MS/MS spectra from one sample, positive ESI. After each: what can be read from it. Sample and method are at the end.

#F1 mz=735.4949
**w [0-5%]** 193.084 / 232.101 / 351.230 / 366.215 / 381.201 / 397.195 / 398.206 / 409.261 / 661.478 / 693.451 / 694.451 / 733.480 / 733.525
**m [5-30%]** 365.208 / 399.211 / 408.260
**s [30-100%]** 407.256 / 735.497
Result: Candidate ion formulas, none certain: C44H67N2O7+ (score 0.10, explains 82%). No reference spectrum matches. Elutes at 424 s.

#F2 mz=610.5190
**w [0-5%]** 149.094 / 159.114 / 169.101 / 175.152 / 284.278 / 302.303 / 311.241 / 608.495
**m [5-30%]** 283.281 / 301.295 / 607.488 / 610.521 [C40H68NO3+ precursor]
**s [30-100%]** 282.279 [C18H36NO+] / 300.289 [C18H38NO2+]
Result: Tentative composition C40H68NO3+. Elutes at 442 s.

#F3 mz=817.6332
**w [0-5%]** 209.079 / 351.237 / 633.486 [C42H65O4+] / 634.494 [C42H66O4+•]
**m [5-30%]** 489.395 / 605.455 [C40H61O4+] / 606.460 [C40H62O4+•]
**s [30-100%]** 817.634 [C53H85O6+ precursor]
Result: Tentative composition C53H85O6+. Elutes at 530 s.

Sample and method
Acquired on: maXis
Run details: material: synthetic acyl ester mixture with fatty acid C22:6; method: LC-MS/MS, maXis Q-ToF, positive mode; run type: standard
Project: Synthetic mixtures of acyl esters
